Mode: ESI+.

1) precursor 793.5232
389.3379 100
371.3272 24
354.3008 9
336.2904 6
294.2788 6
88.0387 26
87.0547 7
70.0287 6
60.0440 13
Small ions: 88.0387 C3H6NO2+, 87.0547 C3H7N2O+, 70.0287 C3H4NO+, 60.0440 C2H6NO+. No formula scored well. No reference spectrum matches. Elutes at 5.2 min.

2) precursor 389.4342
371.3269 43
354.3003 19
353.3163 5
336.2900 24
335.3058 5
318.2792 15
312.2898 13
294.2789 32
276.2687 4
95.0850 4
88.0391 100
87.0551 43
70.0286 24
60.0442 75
Small ions: 88.0391 C3H6NO2+, 87.0551 C3H7N2O+, 70.0286 C3H4NO+, 60.0442 C2H6NO+. No formula scored well. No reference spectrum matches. Elutes at 5.2 min.

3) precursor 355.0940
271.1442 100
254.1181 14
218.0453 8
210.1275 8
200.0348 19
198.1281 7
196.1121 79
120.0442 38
Best ion formula, uncertain: C18H15N2O6+. This scan alone may not settle the call. Elutes at 5.3 min.

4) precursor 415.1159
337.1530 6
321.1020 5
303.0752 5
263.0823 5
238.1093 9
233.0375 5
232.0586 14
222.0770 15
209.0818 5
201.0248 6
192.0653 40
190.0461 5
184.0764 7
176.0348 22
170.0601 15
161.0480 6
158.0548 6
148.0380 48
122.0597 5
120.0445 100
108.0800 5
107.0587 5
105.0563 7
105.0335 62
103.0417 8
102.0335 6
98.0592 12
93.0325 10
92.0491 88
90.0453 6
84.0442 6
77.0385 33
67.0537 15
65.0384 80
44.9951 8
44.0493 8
Candidate ion formulas, none certain: C20H19N2O8+ 0.60. If right, neutral C20H18N2O8, [M+H]+. If C20H19N2O8+: fragment formulas: 303.0752 C18H11N2O3+, 263.0823 C16H11N2O2+, 232.0586 C12H10NO4+, 192.0653 C10H10NO3+, 170.0601 C11H8NO+, 148.0380 C8H6NO2+, 122.0597 C7H8NO+, 120.0445 C7H6NO+, 108.0800 C7H10N+, 105.0335 C7H5O+, 102.0335 C7H4N+, 98.0592 C5H8NO+, 93.0325 C6H5O+, 92.0491 C6H6N+, 84.0442 C4H6NO+, 77.0385 C6H5+, 67.0537 C5H7+, 65.0384 C5H5+, 44.0493 C2H6N+. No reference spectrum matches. Elutes at 5.3 min.

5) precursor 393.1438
333.1469 4
310.1252 7
309.1216 68
291.1114 100 C18H15N2O2+
276.0849 4
170.0569 9 C9H9NNaO+
81.0697 6 C6H9+
73.0648 6 C4H9O+
60.0443 7 C2H6NO+
Best ion formula, uncertain: C20H22N2NaO5+. This scan alone may not settle the call. (p = 0.69). Elutes at 5.3 min.
Structure candidates for C20H22N2O5 [M+Na]+, most likely first: Speradine D, CC(=O)CC(=O)N1C(=O)C2C(Cc3cccc4c3C2(O)C(=O)N4C)C1(C)C 0.29 | other 0.71

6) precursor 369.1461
212.1063 6 C14H14NO+
196.0757 5 C13H10NO+
182.0811 9 C9H12NO3+
170.0955 6 C12H12N+
170.0600 100 C11H8NO+
168.0816 4
164.0703 5 C9H10NO2+
142.0653 10 C10H8N+
140.0704 26 C7H10NO2+
136.0749 4 C8H10NO+
125.0233 13 C6H5O3+
115.0526 9
98.0592 21 C5H8NO+
84.0437 6 C4H6NO+
82.0282 9 C4H4NO+
70.0643 23 C4H8N+
70.0285 6 C3H4NO+
67.0169 4 C4H3O+
57.0692 6 C4H9+
C20H21N2O5+; most likely C20H20N2O5 as [M+H]+. No structure assigned. This scan alone may not settle the call. (p = 0.91). Elutes at 5.3 min.

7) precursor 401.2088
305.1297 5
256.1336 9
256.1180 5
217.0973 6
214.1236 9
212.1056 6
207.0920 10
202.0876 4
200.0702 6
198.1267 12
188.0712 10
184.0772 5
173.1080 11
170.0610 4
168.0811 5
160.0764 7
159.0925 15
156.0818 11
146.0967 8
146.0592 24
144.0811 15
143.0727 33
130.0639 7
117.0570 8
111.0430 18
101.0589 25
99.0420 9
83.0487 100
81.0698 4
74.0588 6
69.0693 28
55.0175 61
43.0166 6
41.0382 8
Losses from the precursor: C8H13NO5 to 198.1267. Small ions: 146.0967 C10H12N+, 144.0811 C10H10N+, 130.0639 C9H8N+, 69.0693 C5H9+, 55.0175 C3H3O+, 41.0382 C3H5+. No formula scored well. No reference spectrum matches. Elutes at 5.3 min.

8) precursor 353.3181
193.8892 9
184.1135 10
170.0588 11
146.0602 25
140.0697 11 C7H10NO2+
136.0736 9
121.1009 21 C9H13+
119.0841 8
110.0967 10 C7H12N+
110.0587 16
109.1007 12 C8H13+
108.0803 8 C7H10N+
108.0442 75 C6H6NO+
105.0686 14 C8H9+
98.0585 10
97.1011 13 C7H13+
96.0437 100 C5H6NO+
95.0842 13
93.0688 10 C7H9+
84.0446 9 C4H6NO+
83.0840 17
82.0648 15 C5H8N+
82.0282 11 C4H4NO+
81.0695 31 C6H9+
80.0486 13 C5H6N+
79.0533 10 C6H7+
71.0849 9 C5H11+
71.0614 9
70.0651 11 C4H8N+
69.0689 40 C5H9+
67.0535 16 C5H7+
56.0495 11 C3H6N+
55.0533 71 C4H7+
43.0532 21 C3H7+
43.0170 9 C2H3O+
41.0381 16 C3H5+
C21H41N2O2+; most likely C21H40N2O2 as [M+H]+. No structure assigned. This scan alone may not settle the call. (p = 0.87). Elutes at 5.4 min.

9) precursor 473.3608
360.2907 18 C23H38NO2+
294.2791 25 C19H36NO+
276.2680 14 C19H34N+
173.0916 24 C7H13N2O3+
172.0595 20 C7H10NO4+
156.0654 45 C7H10NO3+
146.0805 24 C6H12NO3+
144.0652 34 C6H10NO3+
138.0548 100 C7H8NO2+
128.0691 20
126.0542 63 C6H8NO2+
112.0754 58 C6H10NO+
110.0591 21 C6H8NO+
109.1003 20 C8H13+
108.0440 20 C6H6NO+
102.0545 39 C4H8NO2+
98.0589 26 C5H8NO+
95.0848 21 C7H11+
88.0391 19 C3H6NO2+
87.0546 60 C3H7N2O+
87.0432 17 C4H7O2+
86.0596 29 C4H8NO+
85.0281 44 C4H5O2+
84.0437 93 C4H6NO+
83.0855 19 C6H11+
81.0696 24 C6H9+
80.0491 18 C5H6N+
79.0537 18 C6H7+
71.0851 15 C5H11+
70.0283 45 C3H4NO+
69.0688 18 C5H9+
67.0535 34 C5H7+
60.0439 19 C2H6NO+
57.0695 14 C4H9+
55.0536 29 C4H7+
44.0494 14 C2H6N+
Best ion formula, uncertain: C25H49N2O6+. (p = 0.70). Elutes at 5.5 min.

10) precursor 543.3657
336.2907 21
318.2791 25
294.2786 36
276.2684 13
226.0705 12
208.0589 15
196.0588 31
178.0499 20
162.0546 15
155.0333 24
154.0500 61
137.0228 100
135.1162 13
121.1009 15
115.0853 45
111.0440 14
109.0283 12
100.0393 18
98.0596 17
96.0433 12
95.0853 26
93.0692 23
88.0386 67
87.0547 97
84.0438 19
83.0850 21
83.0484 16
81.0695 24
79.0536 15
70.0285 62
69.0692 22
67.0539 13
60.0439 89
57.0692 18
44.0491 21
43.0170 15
Small ions: 154.0500 C7H8NO3+, 135.1162 C10H15+, 121.1009 C9H13+, 111.0440 C6H7O2+, 109.0283 C6H5O2+, 100.0393 C4H6NO2+, 95.0853 C7H11+, 93.0692 C7H9+, 88.0386 C3H6NO2+, 87.0547 C3H7N2O+, 84.0438 C4H6NO+, 83.0850 C6H11+, 81.0695 C6H9+, 79.0536 C6H7+, 70.0285 C3H4NO+, 69.0692 C5H9+, 67.0539 C5H7+, 60.0439 C2H6NO+, 57.0692 C4H9+, 44.0491 C2H6N+, 43.0170 C2H3O+. Often a marker: 84.0438 (glutamate or glutamine fragment); isomers are possible. No formula scored well. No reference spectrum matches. Elutes at 5.5 min.

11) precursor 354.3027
213.1117 5
187.1309 5
184.1126 6
183.0833 6
182.0817 9
181.0867 5
173.1169 9 C9H17O3+
171.0633 5
168.0756 9
154.0505 5
147.0648 5
146.0600 14
145.0836 38
144.0804 21 C10H10N+
140.0709 5 C7H10NO2+
134.0599 6 C8H8NO+
130.0654 34 C9H8N+
125.0232 8 C6H5O3+
118.0667 5
110.0971 6 C7H12N+
108.0440 11 C6H6NO+
96.0435 5 C5H6NO+
95.0848 14 C7H11+
93.0688 4 C7H9+
88.0386 87 C3H6NO2+
82.0651 5 C5H8N+
81.0699 5 C6H9+
79.0542 9 C6H7+
70.0284 100 C3H4NO+
69.0690 23 C5H9+
67.0535 9 C5H7+
60.0439 19 C2H6NO+
55.0535 22 C4H7+
46.0279 18 CH4NO+
43.0169 87 C2H3O+
41.0382 14 C3H5+
C21H40NO3+; most likely C21H39NO3 as [M+H]+. No structure assigned. (p = 0.88). Elutes at 5.5 min.

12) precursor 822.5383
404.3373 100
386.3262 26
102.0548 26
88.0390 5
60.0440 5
Small ions: 102.0548 C4H8NO2+, 88.0390 C3H6NO2+. No formula scored well. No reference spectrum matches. Elutes at 5.6 min.

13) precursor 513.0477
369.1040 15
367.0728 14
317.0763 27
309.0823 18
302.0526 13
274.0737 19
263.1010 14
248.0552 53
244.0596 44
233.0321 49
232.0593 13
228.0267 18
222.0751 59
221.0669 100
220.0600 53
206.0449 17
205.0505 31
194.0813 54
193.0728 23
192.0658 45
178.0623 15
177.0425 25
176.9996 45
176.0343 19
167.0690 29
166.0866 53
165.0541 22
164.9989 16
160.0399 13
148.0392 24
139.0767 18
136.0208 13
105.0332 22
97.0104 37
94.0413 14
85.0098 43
Small ions: 166.0866 C9H12NO2+. No formula scored well. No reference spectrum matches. Elutes at 5.7 min.

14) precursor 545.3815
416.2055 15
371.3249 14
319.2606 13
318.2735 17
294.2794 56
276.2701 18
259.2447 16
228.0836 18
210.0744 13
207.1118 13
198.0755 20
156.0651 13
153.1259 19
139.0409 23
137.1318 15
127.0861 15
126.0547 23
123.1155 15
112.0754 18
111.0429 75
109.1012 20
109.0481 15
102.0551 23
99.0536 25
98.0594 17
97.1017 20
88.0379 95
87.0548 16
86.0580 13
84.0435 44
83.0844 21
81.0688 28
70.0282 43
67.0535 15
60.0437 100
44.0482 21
Small ions: 137.1318 C10H17+, 126.0547 C6H8NO2+, 109.1012 C8H13+, 102.0551 C4H8NO2+, 97.1017 C7H13+, 87.0548 C3H7N2O+, 84.0435 C4H6NO+, 83.0844 C6H11+, 81.0688 C6H9+, 70.0282 C3H4NO+, 67.0535 C5H7+, 60.0437 C2H6NO+. Often a marker: 84.0435 (glutamate or glutamine fragment); isomers are possible. No formula scored well. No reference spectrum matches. Elutes at 5.7 min.

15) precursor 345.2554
345.2538 100 C21H33N2O2+ precursor
330.2311 2 C20H30N2O2+•
274.1678 10 C16H22N2O2+•
259.1444 1 C15H19N2O2+ loss of C6H14
246.2034 1
245.2016 19 C16H25N2+
244.1935 15 C16H24N2+•
242.2355 1
231.1826 1
227.1163 1
174.1147 11 C11H14N2+•
161.1066 1 C10H13N2+
159.0902 1
149.1070 2 C9H13N2+
147.0927 2
109.0993 1
95.0836 1
73.0638 1 C4H9O+
44.0493 4 C2H6N+
C21H33N2O2+; most likely C21H32N2O2 as [M+H]+. No structure assigned. (p = 0.74). Elutes at 5.7 min.

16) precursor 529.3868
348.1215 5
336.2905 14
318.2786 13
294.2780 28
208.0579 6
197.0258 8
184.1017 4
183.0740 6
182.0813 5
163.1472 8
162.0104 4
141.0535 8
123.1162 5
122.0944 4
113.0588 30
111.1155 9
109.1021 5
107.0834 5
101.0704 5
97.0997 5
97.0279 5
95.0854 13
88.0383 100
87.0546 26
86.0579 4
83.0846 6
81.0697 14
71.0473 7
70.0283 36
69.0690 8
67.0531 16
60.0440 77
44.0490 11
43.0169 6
Small ions: 163.1472 C12H19+, 123.1162 C9H15+, 101.0704 C4H9N2O+, 95.0854 C7H11+, 88.0383 C3H6NO2+, 87.0546 C3H7N2O+, 83.0846 C6H11+, 81.0697 C6H9+, 70.0283 C3H4NO+, 69.0690 C5H9+, 60.0440 C2H6NO+, 44.0490 C2H6N+, 43.0169 C2H3O+. Candidate ion formulas, none certain: C28H53N2O7+ 0.19. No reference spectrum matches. Elutes at 5.7 min.

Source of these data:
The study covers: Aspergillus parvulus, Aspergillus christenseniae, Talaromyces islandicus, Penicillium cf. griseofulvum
Mass spectrometer: 6545 Q-TOF LC/MS
Title: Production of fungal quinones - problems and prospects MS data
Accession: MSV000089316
